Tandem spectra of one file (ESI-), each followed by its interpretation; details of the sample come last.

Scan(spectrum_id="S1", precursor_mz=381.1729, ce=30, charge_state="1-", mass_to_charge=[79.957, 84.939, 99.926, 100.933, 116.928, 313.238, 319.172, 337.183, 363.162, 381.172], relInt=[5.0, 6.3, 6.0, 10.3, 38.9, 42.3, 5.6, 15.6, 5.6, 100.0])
Precursor loses H2O to 363.162, CO2 to 337.183. RT 307 s.

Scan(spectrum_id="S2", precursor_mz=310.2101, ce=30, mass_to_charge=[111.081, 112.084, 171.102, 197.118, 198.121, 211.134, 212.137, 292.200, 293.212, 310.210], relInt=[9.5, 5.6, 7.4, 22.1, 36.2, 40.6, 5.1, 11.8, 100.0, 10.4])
Ion formula probably C18H29O4-. The selected precursor is its M+1 isotope peak. RT 308 s.

Scan(spectrum_id="S3", precursor_mz=309.2065, ce=30, mass_to_charge=[111.082, 137.097, 165.129, 171.102, 185.118, 197.118, 211.134, 247.205, 291.196, 309.207], relInt=[9.2, 13.5, 8.7, 34.1, 9.1, 27.1, 12.6, 11.8, 100.0, 44.5], ann=["C7H11O- loss of C11H18O3", "C9H13O- loss of C9H16O3", "C11H17O- loss of C7H12O3", "C9H15O3- loss of C9H14O", "C10H17O3- loss of C8H12O", "C11H17O3- loss of C7H12O", "C12H19O3- loss of C6H10O", "C17H27O- loss of CH2O3", "C18H27O3- loss of H2O", "C18H29O4- precursor"])
Ion formula C18H29O4-; adduct and structure open. A better scan would help confirm this. RT 307 s.

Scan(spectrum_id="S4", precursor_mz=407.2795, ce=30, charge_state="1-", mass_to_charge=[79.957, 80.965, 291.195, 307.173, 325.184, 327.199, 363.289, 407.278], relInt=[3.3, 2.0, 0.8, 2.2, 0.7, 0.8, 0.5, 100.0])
Ion formula probably C24H39O5-. A better scan would help confirm this. RT 310 s.

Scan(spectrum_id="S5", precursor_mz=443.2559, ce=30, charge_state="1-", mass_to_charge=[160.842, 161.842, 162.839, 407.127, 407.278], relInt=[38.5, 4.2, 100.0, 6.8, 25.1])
Ion formula C24H40ClO5-; adduct and structure open. Much of the strong signal is not assigned to this ion. RT 307 s.

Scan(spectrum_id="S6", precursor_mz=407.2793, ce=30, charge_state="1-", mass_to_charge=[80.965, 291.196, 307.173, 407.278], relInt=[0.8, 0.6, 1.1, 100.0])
Ion formula probably C24H39O5-. May be an in-source fragment. RT 306 s.

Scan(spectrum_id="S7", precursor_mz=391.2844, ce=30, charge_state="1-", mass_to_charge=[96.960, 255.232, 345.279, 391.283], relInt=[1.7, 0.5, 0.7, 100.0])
Ion formula C24H39O4-; adduct and structure open. RT 308 s.

Scan(spectrum_id="S8", precursor_mz=451.2691, ce=30, mass_to_charge=[78.959, 116.928, 152.995, 405.263, 406.268, 423.272], relInt=[3.4, 5.1, 3.3, 100.0, 4.8, 7.4], ann=["", "", "", "C24H37O5- loss of CH2O2", "", ""])
Ion formula probably C25H39O7-. Another ion of the same compound would help confirm this. RT 304 s.

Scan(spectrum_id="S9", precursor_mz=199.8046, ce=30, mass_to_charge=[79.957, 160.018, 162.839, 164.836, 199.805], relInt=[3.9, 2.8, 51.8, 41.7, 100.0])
Reads as inorganic or metal-containing ion. RT 309 s.

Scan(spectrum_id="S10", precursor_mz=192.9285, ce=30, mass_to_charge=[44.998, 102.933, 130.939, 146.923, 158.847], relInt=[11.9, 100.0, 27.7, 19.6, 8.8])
Reads as inorganic or metal-containing ion. RT 312 s.

Scan(spectrum_id="S11", precursor_mz=293.1787, ce=30, charge_state="1-", mass_to_charge=[96.960, 185.118, 220.146, 221.154, 236.105, 265.217, 293.178], relInt=[6.5, 1.1, 1.2, 3.7, 3.8, 0.6, 100.0], ann=["HO4S- loss of C14H28", "C10H17O3- loss of C4H12OS", "", "C14H21O2- loss of H8O2S", "", "", "C14H29O4S- precursor"])
Tentatively Myristyl sulfate, CCCCCCCCCCCCCCOS(=O)(=O)O or a related isomer (C14H30O4S, [M-H]-). Likely class: Organic sulfuric acids and derivatives. RT 311 s.
Ranked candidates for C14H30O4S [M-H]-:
- Myristyl sulfate, CCCCCCCCCCCCCCOS(=O)(=O)O (56%)
- sodium-tetradecyl-sulfate, CCCCC(CC)CCC(CC(C)C)OS(=O)(=O)O (6%)
- something else (38%)

Scan(spectrum_id="S12", precursor_mz=419.2559, ce=30, charge_state="1-", mass_to_charge=[152.996, 283.264], relInt=[11.9, 100.0], ann=["C3H6O5P-", "C18H35O2- loss of C3H5O4P"])
Tentatively CPA(18:0/0:0), CCCCCCCCCCCCCCCCCC(=O)OCC1COP(=O)(O)O1 or a related isomer (C21H41O6P, [M-H]-). Likely class: Glycerophospholipids. RT 308 s.
Ranked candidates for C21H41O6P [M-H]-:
- CPA(18:0/0:0), CCCCCCCCCCCCCCCCCC(=O)OCC1COP(=O)(O)O1 (59%)
- something else (41%)

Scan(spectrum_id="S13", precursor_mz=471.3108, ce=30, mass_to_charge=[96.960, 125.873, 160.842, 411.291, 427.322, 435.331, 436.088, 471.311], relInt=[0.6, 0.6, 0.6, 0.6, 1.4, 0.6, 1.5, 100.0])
Ion formula probably C29H43O5-. The spectrum may be mixed. RT 307 s.

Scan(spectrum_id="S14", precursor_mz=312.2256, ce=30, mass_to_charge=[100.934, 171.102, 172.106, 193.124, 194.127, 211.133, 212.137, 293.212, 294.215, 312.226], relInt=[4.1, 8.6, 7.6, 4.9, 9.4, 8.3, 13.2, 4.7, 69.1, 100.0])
Ion formula C18H31O4-; adduct and structure open. The selected precursor is its M+1 isotope peak. RT 311 s.

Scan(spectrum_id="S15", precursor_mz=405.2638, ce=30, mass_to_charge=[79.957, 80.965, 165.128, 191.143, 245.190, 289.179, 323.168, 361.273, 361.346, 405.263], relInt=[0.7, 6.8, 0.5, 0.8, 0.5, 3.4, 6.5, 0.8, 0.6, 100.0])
Ion formula probably C24H37O5-. RT 310 s.

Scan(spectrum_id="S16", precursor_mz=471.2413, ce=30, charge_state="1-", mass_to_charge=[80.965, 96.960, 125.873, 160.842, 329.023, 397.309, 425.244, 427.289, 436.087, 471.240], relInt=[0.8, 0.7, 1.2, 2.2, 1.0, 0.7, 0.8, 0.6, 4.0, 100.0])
Ion formula C24H39O7S-; adduct and structure open. A better scan would help confirm this. RT 311 s.

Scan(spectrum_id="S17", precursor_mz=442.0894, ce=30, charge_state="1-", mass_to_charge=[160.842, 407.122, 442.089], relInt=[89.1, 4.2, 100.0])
Reads as inorganic or metal-containing ion. A better scan would help confirm this. RT 309 s.

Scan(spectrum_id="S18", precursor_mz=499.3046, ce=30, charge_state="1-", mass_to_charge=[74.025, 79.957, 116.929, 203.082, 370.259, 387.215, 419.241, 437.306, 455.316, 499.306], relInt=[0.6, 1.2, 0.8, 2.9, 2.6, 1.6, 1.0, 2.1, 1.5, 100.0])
Ion formula C30H43O6-; adduct and structure open. A better scan would help confirm this. RT 306 s.

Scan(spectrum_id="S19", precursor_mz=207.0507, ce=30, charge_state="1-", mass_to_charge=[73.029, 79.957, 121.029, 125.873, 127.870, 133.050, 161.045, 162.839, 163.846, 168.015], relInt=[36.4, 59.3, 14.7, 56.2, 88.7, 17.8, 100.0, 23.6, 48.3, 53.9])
Ion formula C7H11O7-; adduct and structure open. Much of the strong signal is not assigned to this ion. RT 308 s.

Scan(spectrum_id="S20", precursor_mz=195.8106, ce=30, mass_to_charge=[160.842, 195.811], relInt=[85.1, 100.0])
Reads as inorganic or metal-containing ion. A better scan would help confirm this. RT 311 s.

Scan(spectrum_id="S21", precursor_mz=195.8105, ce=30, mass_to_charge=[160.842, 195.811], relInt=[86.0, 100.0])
Reads as inorganic or metal-containing ion. A better scan would help confirm this. RT 307 s.

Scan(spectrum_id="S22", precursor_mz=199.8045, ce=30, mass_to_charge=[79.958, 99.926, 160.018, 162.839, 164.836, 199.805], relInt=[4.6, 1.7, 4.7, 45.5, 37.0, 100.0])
Reads as inorganic or metal-containing ion. RT 305 s.

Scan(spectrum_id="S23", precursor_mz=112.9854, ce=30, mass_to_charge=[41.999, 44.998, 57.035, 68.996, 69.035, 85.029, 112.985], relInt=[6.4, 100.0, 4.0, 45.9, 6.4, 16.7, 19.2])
Ion formula C2F3O2-; adduct and structure open. Much of the strong signal is not assigned to this ion. RT 305 s.

Scan(spectrum_id="S24", precursor_mz=347.1984, ce=30, charge_state="1-", mass_to_charge=[80.965, 210.823, 211.133, 267.102, 293.210, 311.222], relInt=[5.9, 6.5, 9.9, 15.9, 19.8, 100.0], ann=["", "", "C12H19O3- loss of C6H13ClO", "", "", "C18H31O4- loss of HCl"])
Ion C18H32ClO4-, likely [M+Cl]- of C18H32O4; structure open. RT 312 s.

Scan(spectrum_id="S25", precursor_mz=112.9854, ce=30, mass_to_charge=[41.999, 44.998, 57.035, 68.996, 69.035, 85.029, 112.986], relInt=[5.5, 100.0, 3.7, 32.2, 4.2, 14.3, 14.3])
Ion formula C2F3O2-; adduct and structure open. Much of the strong signal is not assigned to this ion. RT 310 s.

Scan(spectrum_id="S26", precursor_mz=359.1888, ce=30, charge_state="1-", mass_to_charge=[79.957, 259.137, 359.188], relInt=[100.0, 4.0, 62.1], ann=["", "C13H23O3S- loss of C5H8O2", "C18H31O5S- precursor"])
Ion C18H31O5S-, likely [M-H]- of C18H32O5S; structure open. Likely class: Fatty Acyls. RT 306 s.
Ranked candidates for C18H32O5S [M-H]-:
- 12-sulfooctadeca-9,12-dienoic acid, CCCCCC=C(CC=CCCCCCCCC(=O)O)S(=O)(=O)O (17%)
- CCCCCC=CC=CC(CCCCCCCC(=O)O)S(=O)(=O)O (in silico) (9%)
- 2-sulfooctadeca-9,12-dienoic acid, CCCCCC=CCC=CCCCCCCC(C(=O)O)S(=O)(=O)O (3%)
- CCCCCC=CC(C=CCCCCCCCC(=O)O)S(=O)(=O)O (in silico) (3%)
- something else (68%)

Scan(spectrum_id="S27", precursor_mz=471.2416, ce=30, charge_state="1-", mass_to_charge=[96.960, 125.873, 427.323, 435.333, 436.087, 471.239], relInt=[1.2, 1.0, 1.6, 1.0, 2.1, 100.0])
Ion formula C24H39O7S-; adduct and structure open. A better scan would help confirm this. RT 307 s.

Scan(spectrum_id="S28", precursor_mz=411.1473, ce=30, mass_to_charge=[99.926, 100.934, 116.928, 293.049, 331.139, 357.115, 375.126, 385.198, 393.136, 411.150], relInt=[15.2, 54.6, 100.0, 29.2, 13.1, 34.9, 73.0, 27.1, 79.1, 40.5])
Precursor loses 2 H2O to 375.126, 3 H2O to 357.115. RT 308 s.

Scan(spectrum_id="S29", precursor_mz=359.1888, ce=30, charge_state="1-", mass_to_charge=[79.957, 171.102, 359.188], relInt=[100.0, 4.5, 68.3], ann=["", "C9H15O3- loss of C9H16O2S", "C18H31O5S- precursor"])
Ion C18H31O5S-, likely [M-H]- of C18H32O5S; structure open. Likely class: Fatty Acyls. RT 310 s.
Ranked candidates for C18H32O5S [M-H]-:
- 12-sulfooctadeca-9,12-dienoic acid, CCCCCC=C(CC=CCCCCCCCC(=O)O)S(=O)(=O)O (17%)
- CCCCCC=CC=CC(CCCCCCCC(=O)O)S(=O)(=O)O (in silico) (9%)
- 2-sulfooctadeca-9,12-dienoic acid, CCCCCC=CCC=CCCCCCCC(C(=O)O)S(=O)(=O)O (3%)
- CCCCCC=CC(C=CCCCCCCCC(=O)O)S(=O)(=O)O (in silico) (3%)
- something else (68%)

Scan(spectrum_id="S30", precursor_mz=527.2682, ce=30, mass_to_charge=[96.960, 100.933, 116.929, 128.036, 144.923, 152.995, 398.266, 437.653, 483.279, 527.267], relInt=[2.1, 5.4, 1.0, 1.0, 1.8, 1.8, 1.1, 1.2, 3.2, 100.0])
Precursor loses CO2 to 483.279. By mass alone: 128.036 C5H6NO3-. RT 311 s.

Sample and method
Sample origin: Mus musculus
Mass spectrometer: Thermo Orbitrap Exploris 120
Sample metadata: dose: 24 mg/kg; treatment: sodium fluoride (gavage); strain: C57BL/6J; time: 8 weeks; material: ileal contents; extract: 80% methanol-water
Study: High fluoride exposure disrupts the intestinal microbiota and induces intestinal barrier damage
